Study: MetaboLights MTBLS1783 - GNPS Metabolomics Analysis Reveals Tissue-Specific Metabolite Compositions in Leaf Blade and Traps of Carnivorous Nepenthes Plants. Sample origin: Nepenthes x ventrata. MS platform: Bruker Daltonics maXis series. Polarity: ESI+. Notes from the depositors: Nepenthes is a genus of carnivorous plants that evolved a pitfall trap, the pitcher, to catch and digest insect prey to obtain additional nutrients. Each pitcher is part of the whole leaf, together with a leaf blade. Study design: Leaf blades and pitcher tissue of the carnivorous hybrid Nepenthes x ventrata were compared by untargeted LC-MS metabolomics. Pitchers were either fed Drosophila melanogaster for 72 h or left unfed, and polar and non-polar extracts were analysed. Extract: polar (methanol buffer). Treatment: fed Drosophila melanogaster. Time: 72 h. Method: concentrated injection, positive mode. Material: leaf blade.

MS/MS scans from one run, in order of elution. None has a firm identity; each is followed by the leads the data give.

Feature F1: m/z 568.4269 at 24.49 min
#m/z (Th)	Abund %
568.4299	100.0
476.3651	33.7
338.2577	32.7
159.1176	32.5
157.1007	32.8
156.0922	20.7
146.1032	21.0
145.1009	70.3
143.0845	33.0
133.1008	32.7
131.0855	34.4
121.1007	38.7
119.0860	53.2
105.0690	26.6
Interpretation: By mass alone: 145.1009 C11H13+, 143.0845 C11H11+, 131.0855 C10H11+, 121.1007 C9H13+, 119.0860 C9H11+. No confident formula. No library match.

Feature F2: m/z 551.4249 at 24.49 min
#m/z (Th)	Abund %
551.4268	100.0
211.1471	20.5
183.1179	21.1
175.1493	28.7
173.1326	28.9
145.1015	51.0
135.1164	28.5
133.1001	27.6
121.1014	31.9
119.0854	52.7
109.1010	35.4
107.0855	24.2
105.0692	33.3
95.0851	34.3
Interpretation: Best ion formula, uncertain: C40H55O+. This scan alone may not settle the call. Estimated probability 0.78.

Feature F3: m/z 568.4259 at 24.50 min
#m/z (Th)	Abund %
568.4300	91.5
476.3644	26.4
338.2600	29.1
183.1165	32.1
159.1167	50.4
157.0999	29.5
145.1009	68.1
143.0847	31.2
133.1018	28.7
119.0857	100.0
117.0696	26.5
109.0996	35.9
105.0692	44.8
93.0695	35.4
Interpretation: By mass alone: 159.1167 C12H15+, 145.1009 C11H13+, 119.0857 C9H11+, 105.0692 C8H9+, 93.0695 C7H9+. No confident formula. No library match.

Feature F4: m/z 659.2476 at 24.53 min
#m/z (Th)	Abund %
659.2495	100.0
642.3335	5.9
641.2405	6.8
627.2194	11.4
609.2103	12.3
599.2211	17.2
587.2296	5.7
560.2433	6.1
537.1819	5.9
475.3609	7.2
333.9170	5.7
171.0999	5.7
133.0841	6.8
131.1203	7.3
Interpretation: Mass differences fit H2O to 641.2405, CH4O to 627.2194. No confident formula. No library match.

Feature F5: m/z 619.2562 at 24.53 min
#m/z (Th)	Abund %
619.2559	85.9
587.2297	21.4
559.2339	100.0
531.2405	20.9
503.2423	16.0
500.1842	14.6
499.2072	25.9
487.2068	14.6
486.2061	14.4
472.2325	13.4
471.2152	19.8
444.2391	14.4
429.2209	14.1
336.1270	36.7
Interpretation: Mass differences fit CH4O to 587.2297, C2H4O2 to 559.2339. No confident formula. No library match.

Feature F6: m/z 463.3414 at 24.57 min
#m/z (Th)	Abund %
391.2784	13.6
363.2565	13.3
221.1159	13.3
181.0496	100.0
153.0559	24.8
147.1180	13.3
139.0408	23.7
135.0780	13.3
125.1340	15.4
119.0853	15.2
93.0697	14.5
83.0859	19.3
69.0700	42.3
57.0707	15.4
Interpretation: Fragment formulas: 181.0496 C9H9O4+, 83.0859 C6H11+, 69.0700 C5H9+, 57.0707 C4H9+. Best ion formula, uncertain: C28H47O5+. Estimated probability 0.88.

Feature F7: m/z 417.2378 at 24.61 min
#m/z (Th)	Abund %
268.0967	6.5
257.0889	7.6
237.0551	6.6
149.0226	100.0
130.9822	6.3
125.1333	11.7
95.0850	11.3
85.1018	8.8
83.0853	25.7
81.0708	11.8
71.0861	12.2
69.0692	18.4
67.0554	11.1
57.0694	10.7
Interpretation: C23H33N2O5+; most likely C23H32N2O5 as [M+H]+. No structure assigned. This scan alone may not settle the call. Estimated probability 0.71.

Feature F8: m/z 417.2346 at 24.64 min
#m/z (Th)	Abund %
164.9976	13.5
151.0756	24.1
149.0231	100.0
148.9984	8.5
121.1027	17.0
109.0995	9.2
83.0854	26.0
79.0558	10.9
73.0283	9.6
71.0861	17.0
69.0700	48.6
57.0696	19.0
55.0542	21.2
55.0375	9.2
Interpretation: Best ion formula, uncertain: C23H33N2O5+. This scan alone may not settle the call. Estimated probability 0.57.

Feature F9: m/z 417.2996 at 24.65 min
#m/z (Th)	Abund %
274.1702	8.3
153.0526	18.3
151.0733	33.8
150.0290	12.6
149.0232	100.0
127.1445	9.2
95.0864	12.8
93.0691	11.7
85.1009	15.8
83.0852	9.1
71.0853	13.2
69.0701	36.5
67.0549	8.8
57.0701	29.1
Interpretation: Fragment formulas: 149.0232 C8H5O3+, 69.0701 C5H9+, 57.0701 C4H9+. Best ion formula, uncertain: C26H41O4+. Estimated probability 0.82.

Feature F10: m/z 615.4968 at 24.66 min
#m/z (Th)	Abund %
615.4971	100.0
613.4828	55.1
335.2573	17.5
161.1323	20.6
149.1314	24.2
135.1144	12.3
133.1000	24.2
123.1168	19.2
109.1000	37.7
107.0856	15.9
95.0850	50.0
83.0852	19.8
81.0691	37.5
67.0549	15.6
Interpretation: The ion is C39H67O5+. Estimated probability 0.99.

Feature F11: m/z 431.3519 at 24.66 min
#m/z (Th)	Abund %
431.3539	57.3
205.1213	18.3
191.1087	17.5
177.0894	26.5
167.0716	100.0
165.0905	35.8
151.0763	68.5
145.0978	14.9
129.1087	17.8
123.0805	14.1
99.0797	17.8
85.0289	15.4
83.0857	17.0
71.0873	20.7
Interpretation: The ion is C28H47O3+. This scan alone may not settle the call.

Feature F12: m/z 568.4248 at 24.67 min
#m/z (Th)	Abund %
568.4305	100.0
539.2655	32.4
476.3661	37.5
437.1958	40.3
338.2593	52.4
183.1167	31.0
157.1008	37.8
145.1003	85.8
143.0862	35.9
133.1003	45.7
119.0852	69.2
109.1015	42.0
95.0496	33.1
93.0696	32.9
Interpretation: By mass alone: 157.1008 C12H13+, 145.1003 C11H13+, 133.1003 C10H13+, 119.0852 C9H11+, 109.1015 C8H13+. No confident formula. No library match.

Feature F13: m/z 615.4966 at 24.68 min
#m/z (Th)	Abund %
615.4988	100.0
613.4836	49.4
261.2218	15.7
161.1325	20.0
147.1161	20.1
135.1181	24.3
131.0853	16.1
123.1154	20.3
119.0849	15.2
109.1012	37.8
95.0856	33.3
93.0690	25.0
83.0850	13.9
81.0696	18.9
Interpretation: Main product ions: 109.1012 C8H13+, 95.0856 C7H11+. The ion is C39H67O5+. Likely class: Glycerolipids. Estimated probability 0.99.

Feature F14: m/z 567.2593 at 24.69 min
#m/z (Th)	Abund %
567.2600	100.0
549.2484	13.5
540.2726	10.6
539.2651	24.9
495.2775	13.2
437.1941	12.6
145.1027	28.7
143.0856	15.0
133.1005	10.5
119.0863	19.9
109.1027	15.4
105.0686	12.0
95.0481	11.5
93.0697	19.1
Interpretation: Mass differences fit H2O to 549.2484, CO to 539.2651. Best ion formula, uncertain: C29H43O9S+. This scan alone may not settle the call. Estimated probability 0.79.

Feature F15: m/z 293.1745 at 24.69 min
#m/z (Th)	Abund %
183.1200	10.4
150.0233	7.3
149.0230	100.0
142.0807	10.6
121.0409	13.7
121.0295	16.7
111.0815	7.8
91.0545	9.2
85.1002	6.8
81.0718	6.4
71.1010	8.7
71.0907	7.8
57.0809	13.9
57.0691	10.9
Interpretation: C17H25O4+; most likely C17H24O4 as [M+H]+. No structure assigned. Estimated probability 0.80.
Candidates for C17H24O4 [M+H]+, with the chance of each: monoisononyl phthalate, CC(C)CCCCCCOC(=O)c1ccccc1C(=O)O, p=0.13; 2-nonoxycarbonylbenzoic acid, CCCCCCCCCOC(=O)c1ccccc1C(=O)O, p=0.10; 1-O-butyl 2-O-pentyl benzene-1,2-dicarboxylate, CCCCCOC(=O)c1ccccc1C(=O)OCCCC, p=0.06; 2-(2-methyloctoxycarbonyl)benzoic acid, CCCCCCC(C)COC(=O)c1ccccc1C(=O)O, p=0.04; none of these, p=0.67

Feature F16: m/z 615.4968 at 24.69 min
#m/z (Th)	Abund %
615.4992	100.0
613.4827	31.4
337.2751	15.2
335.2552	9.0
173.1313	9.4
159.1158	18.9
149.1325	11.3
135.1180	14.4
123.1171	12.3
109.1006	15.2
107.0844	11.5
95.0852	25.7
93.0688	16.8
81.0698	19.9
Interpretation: Peaks explained: 159.1158 C12H15+, 123.1171 C9H15+, 109.1006 C8H13+, 95.0852 C7H11+, 93.0688 C7H9+, 81.0698 C6H9+. The ion is C39H67O5+. Likely class: Glycerolipids. Estimated probability 0.99.

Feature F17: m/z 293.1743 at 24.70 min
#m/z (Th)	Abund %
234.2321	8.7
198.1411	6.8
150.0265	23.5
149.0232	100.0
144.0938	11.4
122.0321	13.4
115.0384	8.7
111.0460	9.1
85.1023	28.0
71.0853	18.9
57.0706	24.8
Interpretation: C17H25O4+; most likely C17H24O4 as [M+H]+. No structure assigned. Likely class: Benzene and substituted derivatives. This scan alone may not settle the call. Estimated probability 0.90.
Candidates for C17H24O4 [M+H]+, with the chance of each: 2-nonoxycarbonylbenzoic acid, CCCCCCCCCOC(=O)c1ccccc1C(=O)O, p=0.08; monoisononyl phthalate, CC(C)CCCCCCOC(=O)c1ccccc1C(=O)O, p=0.08; none of these, p=0.84

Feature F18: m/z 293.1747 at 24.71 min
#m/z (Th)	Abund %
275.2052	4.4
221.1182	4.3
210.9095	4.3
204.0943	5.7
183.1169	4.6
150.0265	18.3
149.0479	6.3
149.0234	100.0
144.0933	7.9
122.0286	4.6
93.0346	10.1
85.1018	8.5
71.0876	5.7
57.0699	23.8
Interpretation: C17H25O4+; most likely C17H24O4 as [M+H]+. No structure assigned. Likely class: Benzene and substituted derivatives. This scan alone may not settle the call. Estimated probability 0.88.
Candidates for C17H24O4 [M+H]+, with the chance of each: 2-nonoxycarbonylbenzoic acid, CCCCCCCCCOC(=O)c1ccccc1C(=O)O, p=0.07; monoisononyl phthalate, CC(C)CCCCCCOC(=O)c1ccccc1C(=O)O, p=0.07; none of these, p=0.86

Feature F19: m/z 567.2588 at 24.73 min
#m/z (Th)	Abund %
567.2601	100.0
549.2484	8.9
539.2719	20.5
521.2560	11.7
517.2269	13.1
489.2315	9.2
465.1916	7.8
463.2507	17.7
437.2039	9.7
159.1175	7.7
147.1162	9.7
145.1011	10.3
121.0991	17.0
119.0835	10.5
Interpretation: Mass differences fit H2O to 549.2484, CH2O2 to 521.2560. Best ion formula, uncertain: C29H43O9S+. This scan alone may not settle the call.

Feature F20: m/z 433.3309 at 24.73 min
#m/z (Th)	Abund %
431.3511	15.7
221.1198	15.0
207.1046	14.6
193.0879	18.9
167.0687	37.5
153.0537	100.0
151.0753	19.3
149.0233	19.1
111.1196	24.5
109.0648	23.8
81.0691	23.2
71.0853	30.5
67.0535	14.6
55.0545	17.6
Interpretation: Assigned ions: 153.0537 C8H9O3+, 109.0648 C7H9O+, 71.0853 C5H11+. Best ion formula, uncertain: C27H45O4+. Estimated probability 0.84.

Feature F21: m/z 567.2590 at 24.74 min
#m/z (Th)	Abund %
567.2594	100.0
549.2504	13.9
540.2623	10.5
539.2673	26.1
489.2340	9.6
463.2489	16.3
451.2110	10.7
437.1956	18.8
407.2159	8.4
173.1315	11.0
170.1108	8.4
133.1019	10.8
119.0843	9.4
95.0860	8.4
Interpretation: Mass differences fit H2O to 549.2504. Best ion formula, uncertain: C29H43O9S+. This scan alone may not settle the call. Estimated probability 0.78.

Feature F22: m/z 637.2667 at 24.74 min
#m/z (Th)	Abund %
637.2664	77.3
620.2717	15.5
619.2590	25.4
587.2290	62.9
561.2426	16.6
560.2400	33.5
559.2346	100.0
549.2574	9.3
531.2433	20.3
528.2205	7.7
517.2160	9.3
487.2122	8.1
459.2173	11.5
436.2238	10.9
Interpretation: Mass differences fit H2O to 619.2590. Fragment formulas: 619.2590 C33H39N4O6S+, 587.2290 C32H35N4O5S+, 559.2346 C31H35N4O4S+, 531.2433 C30H35N4O3S+. Best ion formula, uncertain: C33H41N4O7S+. Estimated probability 0.74.

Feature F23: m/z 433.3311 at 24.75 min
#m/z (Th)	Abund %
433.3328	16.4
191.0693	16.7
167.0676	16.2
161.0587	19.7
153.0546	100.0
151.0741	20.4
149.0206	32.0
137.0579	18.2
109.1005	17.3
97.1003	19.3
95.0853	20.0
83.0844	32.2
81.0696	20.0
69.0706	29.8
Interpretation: Assigned ions: 153.0546 C8H9O3+, 151.0741 C9H11O2+, 83.0844 C6H11+, 69.0706 C5H9+. Best ion formula, uncertain: C27H45O4+. Estimated probability 0.72.

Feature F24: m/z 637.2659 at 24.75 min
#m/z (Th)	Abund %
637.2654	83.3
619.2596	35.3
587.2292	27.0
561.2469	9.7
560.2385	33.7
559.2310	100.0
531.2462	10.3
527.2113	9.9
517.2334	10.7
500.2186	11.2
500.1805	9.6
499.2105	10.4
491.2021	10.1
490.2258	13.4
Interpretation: Best ion formula, uncertain: C33H41N4O7S+. This scan alone may not settle the call. Estimated probability 0.72.

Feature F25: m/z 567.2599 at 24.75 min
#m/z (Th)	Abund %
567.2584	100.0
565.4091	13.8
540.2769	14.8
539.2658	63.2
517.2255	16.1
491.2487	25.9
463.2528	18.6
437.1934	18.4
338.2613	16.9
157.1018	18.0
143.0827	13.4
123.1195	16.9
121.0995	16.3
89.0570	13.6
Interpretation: Mass differences fit CO to 539.2658. Best ion formula, uncertain: C29H43O9S+. This scan alone may not settle the call.

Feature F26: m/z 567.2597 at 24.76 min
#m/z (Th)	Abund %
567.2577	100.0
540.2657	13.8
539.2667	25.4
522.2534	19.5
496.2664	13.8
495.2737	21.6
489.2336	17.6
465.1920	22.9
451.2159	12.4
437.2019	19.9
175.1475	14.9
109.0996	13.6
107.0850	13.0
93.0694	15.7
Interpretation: Mass differences fit CO to 539.2667. Best ion formula, uncertain: C29H43O9S+. This scan alone may not settle the call.

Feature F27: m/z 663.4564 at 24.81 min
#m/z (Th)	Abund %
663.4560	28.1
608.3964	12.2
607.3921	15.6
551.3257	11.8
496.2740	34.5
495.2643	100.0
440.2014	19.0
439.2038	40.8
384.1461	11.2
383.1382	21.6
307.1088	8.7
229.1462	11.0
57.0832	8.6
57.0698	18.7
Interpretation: Mass differences fit C4H8 to 607.3921. By mass alone: 57.0698 C4H9+. No confident formula. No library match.

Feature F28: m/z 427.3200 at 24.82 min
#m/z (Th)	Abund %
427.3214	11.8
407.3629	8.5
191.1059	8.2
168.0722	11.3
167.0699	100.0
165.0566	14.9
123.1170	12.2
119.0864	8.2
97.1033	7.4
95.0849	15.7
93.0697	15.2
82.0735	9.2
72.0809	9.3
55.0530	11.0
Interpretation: Fragment formulas: 167.0699 C9H11O3+, 95.0849 C7H11+. Best ion formula, uncertain: C28H43O3+. Likely class: Prenol lipids. Estimated probability 0.82.

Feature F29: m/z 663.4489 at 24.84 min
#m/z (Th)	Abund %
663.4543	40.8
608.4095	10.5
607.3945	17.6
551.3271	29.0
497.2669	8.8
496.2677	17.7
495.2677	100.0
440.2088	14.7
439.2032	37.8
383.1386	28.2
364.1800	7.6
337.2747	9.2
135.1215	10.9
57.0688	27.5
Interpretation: Peaks explained: 551.3271 C34H48O4P+, 495.2677 C30H40O4P+, 439.2032 C26H32O4P+, 383.1386 C22H24O4P+. Likely Tris(2,4-di-tert-butylphenyl)phosphate, CC(C)(C)c1ccc(OP(=O)(Oc2ccc(C(C)(C)C)cc2C(C)(C)C)Oc2ccc(C(C)(C)C)cc2C(C)(C)C)c(C(C)(C)C)c1 or a close isomer (C42H63O4P, [M+H]+). Likely class: Organic phosphoric acids and derivatives. Estimated probability 0.75.
Candidates for C42H63O4P [M+H]+, with the chance of each: Tris(2,4-di-tert-butylphenyl)phosphate, CC(C)(C)c1ccc(OP(=O)(Oc2ccc(C(C)(C)C)cc2C(C)(C)C)Oc2ccc(C(C)(C)C)cc2C(C)(C)C)c(C(C)(C)C)c1, p=0.43; tris(2,3-ditert-butylphenyl) phosphate, CC(C)(C)c1cccc(OP(=O)(Oc2cccc(C(C)(C)C)c2C(C)(C)C)Oc2cccc(C(C)(C)C)c2C(C)(C)C)c1C(C)(C)C, p=0.04; tris(2,6-ditert-butylphenyl) phosphate, CC(C)(C)c1cccc(C(C)(C)C)c1OP(=O)(Oc1c(C(C)(C)C)cccc1C(C)(C)C)Oc1c(C(C)(C)C)cccc1C(C)(C)C, p=0.03; none of these, p=0.50
